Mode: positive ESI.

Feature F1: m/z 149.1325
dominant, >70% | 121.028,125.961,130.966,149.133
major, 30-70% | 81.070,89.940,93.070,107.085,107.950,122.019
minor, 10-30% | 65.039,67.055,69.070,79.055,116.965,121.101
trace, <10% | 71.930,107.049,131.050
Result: The ion is C11H17+. RT 104 s.

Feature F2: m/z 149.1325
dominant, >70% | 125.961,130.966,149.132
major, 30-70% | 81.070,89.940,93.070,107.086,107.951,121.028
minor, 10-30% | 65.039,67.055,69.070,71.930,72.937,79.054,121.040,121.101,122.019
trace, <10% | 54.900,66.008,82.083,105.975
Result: The ion is C11H17+. RT 57 s.

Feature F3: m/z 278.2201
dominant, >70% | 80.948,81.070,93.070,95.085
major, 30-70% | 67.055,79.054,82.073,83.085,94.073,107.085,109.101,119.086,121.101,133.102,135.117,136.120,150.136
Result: Best ion formula, uncertain: C18H29O2+. What was isolated is the M+1 isotope of that ion. RT 210 s.

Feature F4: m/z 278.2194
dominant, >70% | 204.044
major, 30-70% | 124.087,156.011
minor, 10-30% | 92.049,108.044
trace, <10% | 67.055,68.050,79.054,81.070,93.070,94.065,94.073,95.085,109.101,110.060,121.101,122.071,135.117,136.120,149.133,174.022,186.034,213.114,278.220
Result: Best ion formula, uncertain: C18H29O2+. What was isolated is the M+1 isotope of that ion. RT 142 s.

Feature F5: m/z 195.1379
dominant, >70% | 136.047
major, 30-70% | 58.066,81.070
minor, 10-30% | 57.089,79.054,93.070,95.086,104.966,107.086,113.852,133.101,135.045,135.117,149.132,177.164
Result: The ion is C12H19O2+. RT 100 s.

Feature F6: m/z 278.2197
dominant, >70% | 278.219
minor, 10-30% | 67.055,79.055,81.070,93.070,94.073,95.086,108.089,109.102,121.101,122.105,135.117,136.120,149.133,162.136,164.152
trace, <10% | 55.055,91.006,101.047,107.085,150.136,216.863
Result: The ion is C18H29O2+. What was isolated is the M+1 isotope of that ion. RT 52 s.

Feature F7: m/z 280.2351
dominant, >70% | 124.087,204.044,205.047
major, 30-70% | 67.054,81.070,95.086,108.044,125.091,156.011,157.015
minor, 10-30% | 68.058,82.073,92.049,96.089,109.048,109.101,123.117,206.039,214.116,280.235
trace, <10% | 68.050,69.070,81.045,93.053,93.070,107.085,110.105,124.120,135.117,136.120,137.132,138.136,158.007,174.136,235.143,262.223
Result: Best ion formula, uncertain: C18H31O2+. What was isolated is the M+1 isotope of that ion. RT 138 s.

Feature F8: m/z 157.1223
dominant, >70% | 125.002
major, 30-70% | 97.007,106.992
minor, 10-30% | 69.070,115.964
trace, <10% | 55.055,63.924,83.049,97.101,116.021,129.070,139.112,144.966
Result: Ion C9H17O2+, likely [M+H]+ of C9H16O2; structure open. Some main peaks are unassigned, so the spectrum may be mixed. RT 59 s.

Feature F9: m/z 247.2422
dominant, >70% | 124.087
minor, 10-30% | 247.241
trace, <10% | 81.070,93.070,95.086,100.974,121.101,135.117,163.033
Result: Best ion formula, uncertain: C18H31+. This spectrum alone may not be enough to confirm it. Some main peaks are unassigned, so the spectrum may be mixed. RT 243 s.

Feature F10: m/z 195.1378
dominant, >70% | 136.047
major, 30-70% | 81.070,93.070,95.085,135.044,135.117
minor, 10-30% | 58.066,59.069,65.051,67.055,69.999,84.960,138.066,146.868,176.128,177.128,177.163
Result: The ion is C12H19O2+. RT 8 s.

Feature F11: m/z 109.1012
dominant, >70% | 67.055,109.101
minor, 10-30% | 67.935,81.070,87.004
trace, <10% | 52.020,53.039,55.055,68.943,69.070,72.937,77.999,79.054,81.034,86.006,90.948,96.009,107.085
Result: The ion is C8H13+. This scan alone may not settle the call. RT 144 s.
Assigned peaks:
  m/z 109.101 precursor
  m/z 81.070 C6H9+ (loss of C2H4)
  m/z 79.054 C6H7+ (loss of C2H6)
  m/z 69.070 C5H9+ (loss of C3H4)
  m/z 67.055 C5H7+ (loss of C3H6)
  m/z 55.055 C4H7+ (loss of C4H6)

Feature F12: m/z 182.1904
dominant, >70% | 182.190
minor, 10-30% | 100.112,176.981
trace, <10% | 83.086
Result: The ion is C12H24N+. RT 177 s.
Assigned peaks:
  m/z 182.190 precursor
  m/z 100.112 C6H14N+ (loss of C6H10)
  m/z 83.086 C6H11+ (loss of C6H13N)

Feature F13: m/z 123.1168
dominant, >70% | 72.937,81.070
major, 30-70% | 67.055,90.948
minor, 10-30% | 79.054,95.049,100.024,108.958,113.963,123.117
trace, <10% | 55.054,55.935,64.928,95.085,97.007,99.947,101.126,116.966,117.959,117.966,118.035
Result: The ion is C9H15+. Possibly formed in the source. Some main peaks are unassigned, so the spectrum may be mixed. RT 45 s.

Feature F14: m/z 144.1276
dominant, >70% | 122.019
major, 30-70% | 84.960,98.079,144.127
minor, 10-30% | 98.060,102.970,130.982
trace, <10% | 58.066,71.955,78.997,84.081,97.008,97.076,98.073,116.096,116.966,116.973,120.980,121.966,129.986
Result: Small ions: 84.081 C5H10N+. RT 25 s.

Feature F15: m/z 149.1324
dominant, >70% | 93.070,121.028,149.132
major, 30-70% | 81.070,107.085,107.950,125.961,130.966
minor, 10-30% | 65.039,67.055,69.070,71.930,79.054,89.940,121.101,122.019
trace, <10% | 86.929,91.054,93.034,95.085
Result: Best ion formula, uncertain: C11H17+. This spectrum alone may not be enough to confirm it. RT 10 s.

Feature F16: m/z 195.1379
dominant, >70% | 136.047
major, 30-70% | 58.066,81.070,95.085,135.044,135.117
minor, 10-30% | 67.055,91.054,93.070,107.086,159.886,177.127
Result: The ion is C12H19O2+. RT 54 s.
Assigned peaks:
  m/z 177.127 C12H17O+ (loss of H2O)
  m/z 135.117 C10H15+ (loss of C2H4O2)
  m/z 107.086 C8H11+ (loss of C4H8O2)
  m/z 95.085 C7H11+
  m/z 93.070 C7H9+
  m/z 91.054 C7H7+
  m/z 81.070 C6H9+
  m/z 67.055 C5H7+

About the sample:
Acquired on: Q Exactive
Method: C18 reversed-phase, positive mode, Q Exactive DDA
Run type: blank
Project: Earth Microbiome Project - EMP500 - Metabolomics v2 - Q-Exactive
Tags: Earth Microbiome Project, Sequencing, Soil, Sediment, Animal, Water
